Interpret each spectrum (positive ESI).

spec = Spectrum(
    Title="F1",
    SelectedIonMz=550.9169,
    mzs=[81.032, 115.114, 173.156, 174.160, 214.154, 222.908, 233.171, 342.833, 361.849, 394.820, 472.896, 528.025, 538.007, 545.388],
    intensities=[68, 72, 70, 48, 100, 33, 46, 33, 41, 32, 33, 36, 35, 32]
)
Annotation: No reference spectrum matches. No confident formula. Small ions: 174.160 C8H20N3O+, 173.156 C10H21O2+. Elutes at 8.3 min.

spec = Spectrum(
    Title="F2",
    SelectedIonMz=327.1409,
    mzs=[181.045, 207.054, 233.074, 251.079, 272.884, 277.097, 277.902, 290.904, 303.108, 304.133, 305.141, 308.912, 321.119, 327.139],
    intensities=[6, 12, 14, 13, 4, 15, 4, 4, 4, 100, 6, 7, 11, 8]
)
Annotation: Likely metal adduct ion. Confidence 0.56. Elutes at 2.9 min.

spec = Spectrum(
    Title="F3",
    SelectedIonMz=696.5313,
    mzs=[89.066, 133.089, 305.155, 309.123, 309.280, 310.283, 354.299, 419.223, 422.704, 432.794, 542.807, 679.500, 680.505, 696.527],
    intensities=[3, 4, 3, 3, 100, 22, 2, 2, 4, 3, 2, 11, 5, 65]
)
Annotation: [M+NH4]+ of C36H70O11; a weak lead is CCCCCCCCC=CCCCCCCCC(=O)OCCOCCOCCOCCOCCOCCOCCOCCOCCO or something close to it. Confidence 0.52. Elutes at 7.7 min.
Candidates for C36H70O11 [M+NH4]+, with the chance of each: CCCCCCCCC=CCCCCCCCC(=O)OCCOCCOCCOCCOCCOCCOCCOCCOCCO: 0.52; none of these: 0.48

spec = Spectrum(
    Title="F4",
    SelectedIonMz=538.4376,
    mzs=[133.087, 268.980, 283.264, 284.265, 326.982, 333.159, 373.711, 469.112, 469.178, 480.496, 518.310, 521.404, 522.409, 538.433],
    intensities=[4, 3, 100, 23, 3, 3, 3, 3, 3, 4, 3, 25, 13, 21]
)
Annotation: Ion formula probably C28H60NO8+. Another ion of the same compound would help confirm this. Confidence 0.64. Elutes at 7.6 min.

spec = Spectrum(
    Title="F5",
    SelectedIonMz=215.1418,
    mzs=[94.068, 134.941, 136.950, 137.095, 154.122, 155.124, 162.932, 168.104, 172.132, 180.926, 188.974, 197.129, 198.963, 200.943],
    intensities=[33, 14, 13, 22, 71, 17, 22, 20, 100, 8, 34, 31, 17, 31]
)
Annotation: Ion C10H19N2O3+, likely [M+H]+ of C10H18N2O3; structure open. This scan alone may not settle the call. Confidence 0.73. Elutes at 2.6 min.
Candidates for C10H18N2O3 [M+H]+, with the chance of each: Dethiobiotin, CC1NC(=O)NC1CCCCCC(=O)O: 0.31; none of these: 0.69

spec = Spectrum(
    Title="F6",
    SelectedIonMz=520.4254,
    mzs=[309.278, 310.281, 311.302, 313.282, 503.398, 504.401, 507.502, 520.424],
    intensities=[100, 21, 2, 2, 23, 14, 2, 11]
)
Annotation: Ion formula probably C28H58NO7+. Another ion of the same compound would help confirm this. Some main peaks are unassigned, so the spectrum may be mixed. Elutes at 7.7 min.

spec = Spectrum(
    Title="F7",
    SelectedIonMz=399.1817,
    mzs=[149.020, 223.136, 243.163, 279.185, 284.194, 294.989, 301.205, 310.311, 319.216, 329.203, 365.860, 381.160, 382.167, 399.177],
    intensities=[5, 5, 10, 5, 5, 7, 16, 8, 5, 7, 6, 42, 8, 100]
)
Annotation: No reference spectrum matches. No confident formula. Mass differences fit HPO3 to 319.216, H3PO4 to 301.205. Elutes at 6.0 min.

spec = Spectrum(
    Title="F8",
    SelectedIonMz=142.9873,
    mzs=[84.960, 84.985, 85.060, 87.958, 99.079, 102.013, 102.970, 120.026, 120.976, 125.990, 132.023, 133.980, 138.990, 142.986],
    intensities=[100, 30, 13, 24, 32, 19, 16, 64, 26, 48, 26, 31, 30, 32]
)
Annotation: Likely inorganic or metal-containing ion. This scan alone may not settle the call. Confidence 0.58. Elutes at 2.6 min.

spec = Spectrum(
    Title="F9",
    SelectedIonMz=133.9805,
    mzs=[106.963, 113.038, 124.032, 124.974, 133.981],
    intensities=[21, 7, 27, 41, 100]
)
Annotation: Likely inorganic or metal-containing ion. This scan alone may not settle the call. Confidence 0.76. Elutes at 4.5 min.

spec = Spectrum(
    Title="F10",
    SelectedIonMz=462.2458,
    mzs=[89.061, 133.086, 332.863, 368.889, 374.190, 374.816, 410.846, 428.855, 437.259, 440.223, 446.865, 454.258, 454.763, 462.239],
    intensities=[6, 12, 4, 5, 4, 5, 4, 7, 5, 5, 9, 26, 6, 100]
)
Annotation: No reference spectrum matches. No confident formula. Small ions: 89.061 C4H9O2+. Often a marker: 89.061 (polyethylene glycol unit); isomers are possible. Elutes at 3.2 min.

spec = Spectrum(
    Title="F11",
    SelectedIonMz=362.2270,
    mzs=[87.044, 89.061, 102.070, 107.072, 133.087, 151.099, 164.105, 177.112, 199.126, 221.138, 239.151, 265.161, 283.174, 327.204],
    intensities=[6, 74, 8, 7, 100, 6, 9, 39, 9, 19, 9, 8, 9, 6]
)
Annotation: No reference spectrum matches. No confident formula. Small ions: 89.061 C4H9O2+, 87.044 C4H7O2+. Often a marker: 89.061 (polyethylene glycol unit); isomers are possible. Elutes at 3.2 min.

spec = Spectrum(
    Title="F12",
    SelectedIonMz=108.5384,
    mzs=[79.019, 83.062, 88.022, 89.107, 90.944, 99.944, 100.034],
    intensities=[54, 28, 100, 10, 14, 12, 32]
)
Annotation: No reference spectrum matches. No confident formula. Elutes at 5.1 min.

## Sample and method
Source: Homo sapiens
Acquired on: maXis
Run details: extract: ethanol-water 1:1; clinical group: healthy; material: facial skin swab; method: C18 reverse phase, ESI positive, maXis
Title: Shiseido skin samples
MassIVE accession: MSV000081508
